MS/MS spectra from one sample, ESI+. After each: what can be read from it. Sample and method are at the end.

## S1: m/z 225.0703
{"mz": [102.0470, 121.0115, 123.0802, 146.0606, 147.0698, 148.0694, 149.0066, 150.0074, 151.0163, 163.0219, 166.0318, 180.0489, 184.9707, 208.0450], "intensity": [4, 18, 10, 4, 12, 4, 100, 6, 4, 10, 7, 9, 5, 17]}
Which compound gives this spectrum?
Tentative composition C10H13N2O2S+. This spectrum alone may not be enough to confirm it. RT = 67 s.
Peak assignments: 180.0489 = C9H10NOS+ loss of CH3NO; 166.0318 = C8H8NOS+ loss of C2H5NO; 163.0219 = C9H7OS+ loss of CH6N2O; 149.0066 = C8H5OS+ loss of C2H8N2O; 146.0606 = C9H8NO+ loss of CH5NOS; 123.0802 = C8H11O+ loss of C2H2N2OS; 121.0115 = C7H5S+ loss of C3H8N2O2

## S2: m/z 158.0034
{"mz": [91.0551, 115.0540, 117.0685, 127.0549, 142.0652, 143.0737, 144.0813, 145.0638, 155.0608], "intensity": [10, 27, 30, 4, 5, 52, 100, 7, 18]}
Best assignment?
Not annotated. RT = 138 s

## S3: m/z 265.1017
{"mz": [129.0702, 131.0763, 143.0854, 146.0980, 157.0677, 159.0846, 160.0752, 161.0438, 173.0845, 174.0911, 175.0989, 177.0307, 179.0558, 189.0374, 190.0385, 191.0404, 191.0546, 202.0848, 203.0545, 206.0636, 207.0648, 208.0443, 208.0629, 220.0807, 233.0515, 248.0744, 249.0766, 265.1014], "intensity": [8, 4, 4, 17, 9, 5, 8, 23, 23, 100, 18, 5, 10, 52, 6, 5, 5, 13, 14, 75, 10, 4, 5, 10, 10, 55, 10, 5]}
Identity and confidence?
Losses from the precursor: NH3 to 248.0744, CH3NO to 220.0807. Formula candidates: C13H17N2O2S+ (65% of fragment height). If right, neutral C13H16N2O2S, [M+H]+. If C13H17N2O2S+: assigned ions: 248.0744 C13H14NO2S+, 220.0807 C12H14NOS+, 206.0636 C11H12NOS+, 189.0374 C11H9OS+, 174.0911 C11H12NO+, 160.0752 C10H10NO+, 157.0677 C8H13OS+, 143.0854 C11H11+, 129.0702 C10H9+. RT = 170 s

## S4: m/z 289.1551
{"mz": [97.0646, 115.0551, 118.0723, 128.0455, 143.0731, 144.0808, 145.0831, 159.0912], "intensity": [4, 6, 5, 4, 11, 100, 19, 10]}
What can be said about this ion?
C16H21N2O3+; most likely C16H20N2O3 as [M+H]+. No structure assigned. Likely class: Indoles and derivatives. RT = 209 s.
Peak assignments: 159.0912 = C10H11N2+ loss of C6H10O3; 143.0731 = C10H9N+•; 115.0551 = C9H7+ loss of C7H14N2O3; 97.0646 = C6H9O+ loss of C10H12N2O2

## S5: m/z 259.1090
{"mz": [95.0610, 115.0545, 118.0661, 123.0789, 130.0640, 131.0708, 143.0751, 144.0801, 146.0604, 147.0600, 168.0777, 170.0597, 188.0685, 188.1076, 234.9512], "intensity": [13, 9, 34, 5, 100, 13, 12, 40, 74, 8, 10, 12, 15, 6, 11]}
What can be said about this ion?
C14H15N2O3+; most likely C14H14N2O3 as [M+H]+. No structure assigned. RT = 237 s.
Peak assignments: 188.1076 = C12H14NO+ loss of C2HNO2; 170.0597 = C11H8NO+ loss of C3H7NO2; 146.0604 = C9H8NO+ loss of C5H7NO2; 131.0708 = C6H11O3+ loss of C8H4N2; 118.0661 = C8H8N+ loss of C6H7NO3; 115.0545 = C9H7+ loss of C5H8N2O3; 95.0610 = C5H7N2+ loss of C9H8O3

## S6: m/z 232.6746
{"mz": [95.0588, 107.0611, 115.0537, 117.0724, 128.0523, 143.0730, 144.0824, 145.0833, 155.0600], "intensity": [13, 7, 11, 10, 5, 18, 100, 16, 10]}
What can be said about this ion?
Not annotated. RT = 268 s

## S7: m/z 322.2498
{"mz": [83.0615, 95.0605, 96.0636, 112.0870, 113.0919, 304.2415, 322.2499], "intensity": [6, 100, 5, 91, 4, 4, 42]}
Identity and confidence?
C18H32N3O2+; most likely C18H31N3O2 as [M+H]+. No structure assigned. RT = 283 s.
Peak assignments: 322.2499 = C18H32N3O2+ (precursor); 112.0870 = C5H10N3+; 95.0605 = C5H7N2+; 83.0615 = C4H7N2+

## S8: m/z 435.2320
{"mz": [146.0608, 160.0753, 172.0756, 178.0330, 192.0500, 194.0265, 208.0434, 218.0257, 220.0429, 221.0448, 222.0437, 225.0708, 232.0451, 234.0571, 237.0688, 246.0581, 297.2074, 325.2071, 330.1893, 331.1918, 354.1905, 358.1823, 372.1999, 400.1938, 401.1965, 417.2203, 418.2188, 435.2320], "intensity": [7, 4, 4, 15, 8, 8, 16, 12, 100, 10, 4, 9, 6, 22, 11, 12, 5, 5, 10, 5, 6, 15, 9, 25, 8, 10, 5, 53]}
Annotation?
Tentative composition C23H35N2O4S+. RT = 291 s.
Peak assignments: 435.2320 = C23H35N2O4S+ (precursor); 417.2203 = C23H33N2O3S+ loss of H2O; 400.1938 = C23H30NO3S+ loss of H2O + NH3; 372.1999 = C22H30NO2S+ loss of CH5NO2; 358.1823 = C21H28NO2S+ loss of C2H7NO2; 354.1905 = C22H28NOS+ loss of CH7NO3; 331.1918 = C20H27O4+ loss of C3H8N2S; 330.1893 = C20H28NOS+ loss of C3H7NO3; 297.2074 = C17H29O4+ loss of C6H6N2S; 246.0581 = C13H12NO2S+ loss of C10H23NO2; 237.0688 = C11H13N2O2S+ loss of C12H22O2; 220.0429 = C11H10NO2S+; 208.0434 = C10H10NO2S+; 194.0265 = C9H8NO2S+; 178.0330 = C9H8NOS+; 172.0756 = C11H10NO+; 160.0753 = C10H10NO+; 146.0608 = C9H8NO+

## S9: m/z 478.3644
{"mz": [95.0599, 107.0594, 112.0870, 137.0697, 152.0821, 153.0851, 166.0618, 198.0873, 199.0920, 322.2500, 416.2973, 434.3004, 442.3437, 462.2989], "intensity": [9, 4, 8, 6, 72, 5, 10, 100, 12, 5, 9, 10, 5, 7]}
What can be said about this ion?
Small ions: 152.0821 C7H10N3O+, 112.0870 C5H10N3+, 95.0599 C5H7N2+. Formula candidates: C27H48N3O4+ (66% of fragment height). RT = 300 s

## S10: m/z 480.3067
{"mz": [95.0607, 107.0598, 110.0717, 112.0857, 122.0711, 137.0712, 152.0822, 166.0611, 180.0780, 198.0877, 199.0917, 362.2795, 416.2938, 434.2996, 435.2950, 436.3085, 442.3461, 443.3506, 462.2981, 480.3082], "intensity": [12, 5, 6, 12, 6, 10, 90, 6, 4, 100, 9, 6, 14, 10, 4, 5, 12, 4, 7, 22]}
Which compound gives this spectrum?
Formula candidates: C25H42N3O6+ (72% of fragment height). If right, neutral C25H41N3O6, [M+H]+. If C25H42N3O6+: assigned ions: 462.2981 C25H40N3O5+, 416.2938 C24H38N3O3+, 362.2795 C21H36N3O2+, 198.0877 C8H12N3O3+, 180.0780 C8H10N3O2+, 166.0611 C7H8N3O2+, 152.0822 C7H10N3O+, 137.0712 C7H9N2O+, 122.0711 C6H8N3+, 110.0717 C5H8N3+, 107.0598 C6H7N2+, 95.0607 C5H7N2+. RT = 301 s

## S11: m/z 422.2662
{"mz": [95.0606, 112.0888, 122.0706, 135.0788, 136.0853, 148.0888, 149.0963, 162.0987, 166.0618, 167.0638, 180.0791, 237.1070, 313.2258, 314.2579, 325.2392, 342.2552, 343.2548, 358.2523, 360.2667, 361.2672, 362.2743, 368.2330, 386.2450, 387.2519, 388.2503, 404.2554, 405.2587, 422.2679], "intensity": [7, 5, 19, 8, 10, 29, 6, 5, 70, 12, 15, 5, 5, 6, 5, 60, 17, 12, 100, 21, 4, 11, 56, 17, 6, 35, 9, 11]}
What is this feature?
C22H36N3O5+; most likely C22H35N3O5 as [M+H]+. No structure assigned. RT = 304 s.
Peak assignments: 422.2679 = C22H36N3O5+ (precursor); 404.2554 = C22H34N3O4+ loss of H2O; 387.2519 = C22H33N3O3+•; 386.2450 = C22H32N3O3+ loss of 2 H2O; 368.2330 = C22H30N3O2+ loss of 3 H2O; 360.2667 = C21H34N3O2+ loss of CH2O3; 342.2552 = C21H32N3O+ loss of CH4O4; 325.2392 = C19H33O4+ loss of C3H3N3O; 180.0791 = C10H12O3+•; 166.0618 = C7H8N3O2+; 149.0963 = C10H13O+; 148.0888 = C10H12O+•; 122.0706 = C6H8N3+; 95.0606 = C5H7N2+

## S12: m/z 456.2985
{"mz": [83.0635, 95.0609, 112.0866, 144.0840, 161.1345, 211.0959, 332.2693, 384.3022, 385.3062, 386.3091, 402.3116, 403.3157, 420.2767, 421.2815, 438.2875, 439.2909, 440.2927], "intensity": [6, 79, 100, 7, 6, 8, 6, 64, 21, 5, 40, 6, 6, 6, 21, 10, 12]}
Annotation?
Losses from the precursor: H2O to 438.2875. Small ions: 112.0866 C5H10N3+, 95.0609 C5H7N2+. RT = 306 s

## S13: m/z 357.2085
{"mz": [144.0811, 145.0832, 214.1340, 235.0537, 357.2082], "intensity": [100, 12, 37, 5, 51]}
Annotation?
Tentative composition C23H25N4+. RT = 311 s.
Peak assignments: 357.2082 = C23H25N4+ (precursor); 214.1340 = C13H16N3+ loss of C10H9N

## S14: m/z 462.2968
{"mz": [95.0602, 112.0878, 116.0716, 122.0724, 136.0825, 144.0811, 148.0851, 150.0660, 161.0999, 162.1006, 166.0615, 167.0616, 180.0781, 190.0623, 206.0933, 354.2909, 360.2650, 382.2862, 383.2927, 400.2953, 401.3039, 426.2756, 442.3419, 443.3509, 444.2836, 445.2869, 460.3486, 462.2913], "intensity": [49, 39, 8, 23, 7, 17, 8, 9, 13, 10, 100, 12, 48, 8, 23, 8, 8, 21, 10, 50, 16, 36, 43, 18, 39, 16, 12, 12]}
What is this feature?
Tentative composition C25H40N3O5+. RT = 337 s.
Peak assignments: 426.2756 = C25H36N3O3+ loss of 2 H2O; 401.3039 = C24H39N3O2+•; 400.2953 = C24H38N3O2+ loss of CH2O3; 382.2862 = C24H36N3O+ loss of CH4O4; 360.2650 = C21H34N3O2+ loss of C4H6O3; 354.2909 = C23H36N3+ loss of C2H4O5; 206.0933 = C10H12N3O2+; 190.0623 = C9H8N3O2+; 167.0616 = C11H7N2+; 166.0615 = C7H8N3O2+; 150.0660 = C7H8N3O+; 122.0724 = C6H8N3+; 116.0716 = C5H10NO2+; 112.0878 = C5H10N3+; 95.0602 = C5H7N2+

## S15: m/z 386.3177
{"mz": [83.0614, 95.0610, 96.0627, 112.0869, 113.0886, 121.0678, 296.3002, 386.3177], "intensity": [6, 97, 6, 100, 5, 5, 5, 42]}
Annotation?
Tentative composition C24H40N3O+. RT = 345 s.
Chance of each structure for C24H39N3O [M+H]+: CCC=CCC=CCC=CCCCCCCCCC(=O)NCCc1ncc[nH]1 (in silico) 0.11; none of these 0.89
Peak assignments: 386.3177 = C24H40N3O+ (precursor); 112.0869 = C5H10N3+; 95.0610 = C5H7N2+; 83.0614 = C4H7N2+

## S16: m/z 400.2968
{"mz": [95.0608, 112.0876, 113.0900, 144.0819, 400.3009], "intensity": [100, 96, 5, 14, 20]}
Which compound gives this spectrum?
Tentative composition C24H38N3O2+. RT = 352 s.
Peak assignments: 400.3009 = C24H38N3O2+ (precursor); 112.0876 = C5H10N3+; 95.0608 = C5H7N2+

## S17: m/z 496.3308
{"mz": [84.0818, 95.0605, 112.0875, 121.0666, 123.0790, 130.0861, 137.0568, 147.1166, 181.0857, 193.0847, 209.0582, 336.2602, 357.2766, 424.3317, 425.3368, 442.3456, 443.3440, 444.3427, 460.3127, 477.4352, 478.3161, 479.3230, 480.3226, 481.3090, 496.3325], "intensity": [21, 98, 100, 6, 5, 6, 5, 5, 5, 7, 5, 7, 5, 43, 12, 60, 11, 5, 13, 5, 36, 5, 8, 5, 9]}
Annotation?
Small ions: 95.0605 C5H7N2+, 84.0818 C5H10N+. Often a marker: 84.0818 (lysine or pipecolate immonium); isomers are possible. RT = 352 s

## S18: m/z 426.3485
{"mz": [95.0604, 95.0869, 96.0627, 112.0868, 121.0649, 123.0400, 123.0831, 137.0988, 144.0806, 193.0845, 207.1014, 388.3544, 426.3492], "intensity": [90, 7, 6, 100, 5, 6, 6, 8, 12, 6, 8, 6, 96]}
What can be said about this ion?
C27H44N3O+; most likely C27H43N3O as [M+H]+. No structure assigned. Likely class: Fatty Acyls. RT = 373 s.
Peak assignments: 426.3492 = C27H44N3O+ (precursor); 121.0649 = C8H9O+; 112.0868 = C5H10N3+; 95.0604 = C5H7N2+

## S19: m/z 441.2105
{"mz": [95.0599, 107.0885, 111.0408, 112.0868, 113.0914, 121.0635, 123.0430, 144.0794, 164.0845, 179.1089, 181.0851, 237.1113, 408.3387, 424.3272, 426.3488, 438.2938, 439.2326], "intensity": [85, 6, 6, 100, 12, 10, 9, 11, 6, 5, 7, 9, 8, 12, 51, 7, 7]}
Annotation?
Small ions: 112.0868 C5H10N3+, 95.0599 C5H7N2+. RT = 376 s

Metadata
Acquired on: maXis
Run type: standard
Material: synthetic N-acyl amide mixture from C22:3 fatty acid
Method: LC-MS/MS positive mode, maXis Q-ToF
Dataset: Synthetic mixtures of acyl amides
Repository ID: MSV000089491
